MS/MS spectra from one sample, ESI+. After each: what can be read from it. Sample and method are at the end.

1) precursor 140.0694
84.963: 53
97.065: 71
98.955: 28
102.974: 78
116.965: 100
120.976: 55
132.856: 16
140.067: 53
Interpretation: Tentative composition C5H11NNaO2+. Another ion of the same compound would help confirm this. Some main peaks are unassigned, so the spectrum may be mixed. It comes off at 2.4 min.

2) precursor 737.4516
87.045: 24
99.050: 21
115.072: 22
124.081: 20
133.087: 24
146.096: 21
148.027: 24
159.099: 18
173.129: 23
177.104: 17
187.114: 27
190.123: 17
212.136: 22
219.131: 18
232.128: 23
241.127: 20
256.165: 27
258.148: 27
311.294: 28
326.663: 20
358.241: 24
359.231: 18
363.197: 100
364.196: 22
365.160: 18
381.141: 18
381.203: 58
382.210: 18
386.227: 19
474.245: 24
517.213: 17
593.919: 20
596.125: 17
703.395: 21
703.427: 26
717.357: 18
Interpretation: Low-mass fragments fit 146.096 C10H12N+, 87.045 C4H7O2+. It comes off at 6.7 min.

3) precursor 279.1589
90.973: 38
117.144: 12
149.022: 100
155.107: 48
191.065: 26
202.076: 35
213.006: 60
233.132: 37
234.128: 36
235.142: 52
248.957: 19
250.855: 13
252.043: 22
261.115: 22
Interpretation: Tentative composition C16H23O4+. Some main peaks are unassigned, so the spectrum may be mixed. It comes off at 3.1 min.

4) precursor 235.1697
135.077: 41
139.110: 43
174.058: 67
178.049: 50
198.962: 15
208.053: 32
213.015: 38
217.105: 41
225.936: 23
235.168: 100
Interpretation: Tentative composition C15H23O2+. A better scan would help confirm this. Some main peaks are unassigned, so the spectrum may be mixed. It comes off at 1.5 min.

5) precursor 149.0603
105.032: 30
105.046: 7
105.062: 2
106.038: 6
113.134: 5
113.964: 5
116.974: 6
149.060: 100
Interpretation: Tentative composition C9H9O2+. Confidence 0.56. It comes off at 5.6 min.
Chance of each structure for C9H10O3 [M+H-H2O]+: 2-Hydroxyethyl benzoate, O=C(OCCO)c1ccccc1 0.46 | not listed 0.54
Peak formulas, by exact mass: 149.060 precursor | 105.032 C7H5O+ (loss of C2H4O)

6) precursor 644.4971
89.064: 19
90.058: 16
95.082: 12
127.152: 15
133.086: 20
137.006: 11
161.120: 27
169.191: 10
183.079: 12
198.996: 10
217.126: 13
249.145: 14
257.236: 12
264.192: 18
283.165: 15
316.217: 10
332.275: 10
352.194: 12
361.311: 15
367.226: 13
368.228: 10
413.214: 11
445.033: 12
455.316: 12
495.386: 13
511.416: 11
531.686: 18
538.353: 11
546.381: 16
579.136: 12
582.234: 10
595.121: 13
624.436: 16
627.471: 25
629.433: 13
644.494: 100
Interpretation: Tentative composition C32H70NO11+. A better scan would help confirm this. It comes off at 6.8 min.

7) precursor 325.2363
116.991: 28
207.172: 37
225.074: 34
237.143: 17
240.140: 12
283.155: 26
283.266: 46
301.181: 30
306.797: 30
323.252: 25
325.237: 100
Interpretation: Tentative composition C17H34NaO4+. Another ion of the same compound would help confirm this. Some main peaks are unassigned, so the spectrum may be mixed. It comes off at 6.8 min.

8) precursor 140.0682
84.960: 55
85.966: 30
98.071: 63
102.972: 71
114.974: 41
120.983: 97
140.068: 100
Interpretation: Tentative composition C5H11NNaO2+. Another ion of the same compound would help confirm this. Some main peaks are unassigned, so the spectrum may be mixed. It comes off at 6.0 min.

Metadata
Species: Homo sapiens
Mass spectrometer: maXis
Study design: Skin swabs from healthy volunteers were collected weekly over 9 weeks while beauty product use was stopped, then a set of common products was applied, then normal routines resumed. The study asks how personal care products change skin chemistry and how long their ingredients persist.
Material: skin swab, Armpit
Clinical group: healthy
Time: week 0.5
Method: C18 positive ESI, maXis Q-TOF
Treatment: personal products before study
Dataset: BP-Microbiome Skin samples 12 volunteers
